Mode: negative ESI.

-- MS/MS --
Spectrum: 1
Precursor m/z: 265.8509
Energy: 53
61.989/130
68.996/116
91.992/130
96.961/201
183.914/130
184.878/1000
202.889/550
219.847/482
Reads as inorganic or metal-containing ion. (p = 0.80). RT 6.6 min.

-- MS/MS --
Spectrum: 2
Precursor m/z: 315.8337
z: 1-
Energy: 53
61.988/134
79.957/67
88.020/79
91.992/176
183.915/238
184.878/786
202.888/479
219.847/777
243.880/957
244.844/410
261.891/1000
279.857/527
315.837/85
Reads as inorganic or metal-containing ion. (p = 0.80). RT 6.6 min.

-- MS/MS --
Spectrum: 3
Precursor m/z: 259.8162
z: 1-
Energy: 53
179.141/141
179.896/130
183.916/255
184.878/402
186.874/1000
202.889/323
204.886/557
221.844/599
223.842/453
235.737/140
Reads as inorganic or metal-containing ion. (p = 0.80). RT 6.6 min.

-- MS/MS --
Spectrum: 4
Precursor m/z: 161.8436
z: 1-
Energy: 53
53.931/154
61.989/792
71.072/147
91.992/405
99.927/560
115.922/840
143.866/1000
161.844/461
Reads as inorganic or metal-containing ion. (p = 0.80) The spectrum may be mixed. RT 6.6 min.

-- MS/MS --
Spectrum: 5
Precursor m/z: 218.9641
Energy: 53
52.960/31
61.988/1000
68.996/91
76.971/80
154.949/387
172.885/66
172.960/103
Best ion formula, uncertain: C3H7O7S2-. This scan alone may not settle the call. Some main peaks are unassigned, so the spectrum may be mixed. The spectrum may be mixed. RT 6.6 min.

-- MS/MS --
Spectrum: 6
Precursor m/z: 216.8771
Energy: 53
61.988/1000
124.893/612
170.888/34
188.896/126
Reads as inorganic or metal-containing ion. (p = 0.80). RT 6.7 min.

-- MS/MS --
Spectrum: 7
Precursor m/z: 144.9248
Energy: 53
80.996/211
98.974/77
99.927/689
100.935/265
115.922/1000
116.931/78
Reads as inorganic or metal-containing ion. (p = 0.80). RT 6.7 min.

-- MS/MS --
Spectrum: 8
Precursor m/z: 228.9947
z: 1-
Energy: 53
61.988/36
68.909/34
68.996/1000 [CF3- (C3H3F3O4 lost)]
69.999/361
84.022/34
91.993/70
99.927/44
112.987/163
113.990/187
129.134/38
183.993/41
Composition C4H3F6O4-; not identified further. This scan alone may not settle the call. (p = 0.93). RT 6.7 min.

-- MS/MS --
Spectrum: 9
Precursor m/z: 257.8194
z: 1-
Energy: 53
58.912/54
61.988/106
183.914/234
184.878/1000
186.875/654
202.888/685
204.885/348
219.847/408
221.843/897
Reads as inorganic or metal-containing ion. (p = 0.80). RT 6.8 min.

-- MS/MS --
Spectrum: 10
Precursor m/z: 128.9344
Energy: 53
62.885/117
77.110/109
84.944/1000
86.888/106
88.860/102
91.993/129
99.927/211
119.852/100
Mass differences fit C3H6 to 86.888, CO2 to 84.944. RT 6.8 min.

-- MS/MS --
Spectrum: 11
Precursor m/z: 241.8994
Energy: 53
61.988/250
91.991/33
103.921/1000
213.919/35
Reads as inorganic or metal-containing ion. (p = 0.80). RT 6.8 min.

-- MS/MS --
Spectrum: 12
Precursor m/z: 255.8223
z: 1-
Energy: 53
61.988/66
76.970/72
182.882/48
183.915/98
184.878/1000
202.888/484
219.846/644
Reads as inorganic or metal-containing ion. (p = 0.80). RT 6.8 min.

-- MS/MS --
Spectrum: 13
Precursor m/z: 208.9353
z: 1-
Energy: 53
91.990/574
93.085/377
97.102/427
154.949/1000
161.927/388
Reads as inorganic or metal-containing ion. This scan alone may not settle the call. (p = 0.78). RT 6.8 min.

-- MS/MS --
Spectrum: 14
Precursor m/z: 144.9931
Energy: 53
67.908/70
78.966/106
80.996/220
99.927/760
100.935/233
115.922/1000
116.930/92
Reads as inorganic or metal-containing ion. (p = 0.80) The spectrum may be mixed. RT 6.8 min.

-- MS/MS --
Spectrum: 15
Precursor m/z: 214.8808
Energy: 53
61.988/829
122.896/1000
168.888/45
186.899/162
Reads as inorganic or metal-containing ion. (p = 0.80). RT 6.9 min.

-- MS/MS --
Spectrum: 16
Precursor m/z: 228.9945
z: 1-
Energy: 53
68.996/1000 [CF3- (C3H3F3O4 lost)]
112.987/333
182.990/107 [C3HF6O2- (CH2O2 lost)]
Composition C4H3F6O4-; not identified further. Likely class: Organooxygen compounds. (p = 0.99). RT 6.9 min.

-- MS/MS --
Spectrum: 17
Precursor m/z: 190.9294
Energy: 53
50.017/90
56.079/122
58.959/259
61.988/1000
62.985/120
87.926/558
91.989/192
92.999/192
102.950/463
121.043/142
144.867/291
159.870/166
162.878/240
Reads as inorganic or metal-containing ion. (p = 0.80). RT 6.9 min.

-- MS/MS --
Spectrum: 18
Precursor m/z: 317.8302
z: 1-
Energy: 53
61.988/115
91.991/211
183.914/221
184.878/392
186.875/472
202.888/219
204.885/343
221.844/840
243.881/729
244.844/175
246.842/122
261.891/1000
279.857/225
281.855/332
Reads as inorganic or metal-containing ion. (p = 0.80). RT 7.0 min.

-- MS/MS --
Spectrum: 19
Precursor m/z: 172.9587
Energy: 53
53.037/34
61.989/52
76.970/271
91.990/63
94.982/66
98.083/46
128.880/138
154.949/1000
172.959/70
Reads as inorganic or metal-containing ion. (p = 0.80). RT 7.0 min.

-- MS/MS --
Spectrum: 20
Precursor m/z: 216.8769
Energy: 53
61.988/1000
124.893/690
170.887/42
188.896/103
Reads as inorganic or metal-containing ion. (p = 0.80). RT 7.1 min.

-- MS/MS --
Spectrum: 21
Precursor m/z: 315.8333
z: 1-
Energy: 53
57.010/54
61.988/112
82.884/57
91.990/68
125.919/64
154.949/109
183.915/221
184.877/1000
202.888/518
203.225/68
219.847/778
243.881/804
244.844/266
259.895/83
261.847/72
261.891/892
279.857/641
Reads as inorganic or metal-containing ion. (p = 0.80). RT 7.1 min.

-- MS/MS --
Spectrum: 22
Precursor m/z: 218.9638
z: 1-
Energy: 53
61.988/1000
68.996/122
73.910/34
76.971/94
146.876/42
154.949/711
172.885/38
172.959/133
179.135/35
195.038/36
Best ion formula, uncertain: C3H7O7S2-. This scan alone may not settle the call. Some main peaks are unassigned, so the spectrum may be mixed. The spectrum may be mixed. RT 7.1 min.

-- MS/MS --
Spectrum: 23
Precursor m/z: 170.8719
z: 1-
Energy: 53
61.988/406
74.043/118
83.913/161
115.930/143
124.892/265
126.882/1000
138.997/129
Reads as inorganic or metal-containing ion. (p = 0.80). RT 7.1 min.

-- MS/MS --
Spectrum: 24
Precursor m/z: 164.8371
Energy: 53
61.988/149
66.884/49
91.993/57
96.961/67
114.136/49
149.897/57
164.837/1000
Reads as inorganic or metal-containing ion. This scan alone may not settle the call. (p = 0.78). RT 7.1 min.

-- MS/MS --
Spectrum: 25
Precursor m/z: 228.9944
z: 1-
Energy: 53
61.988/44
68.996/1000 [CF3- (C3H3F3O4 lost)]
69.999/397
99.927/85
109.902/41
112.987/175
113.990/172
167.814/40
183.993/104
Composition C4H3F6O4-; not identified further. Likely class: Organooxygen compounds. This scan alone may not settle the call. (p = 0.96). RT 7.2 min.

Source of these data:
Instrument: Thermo Q Exactive Orbitrap
Sample metadata: run type: blank
Title: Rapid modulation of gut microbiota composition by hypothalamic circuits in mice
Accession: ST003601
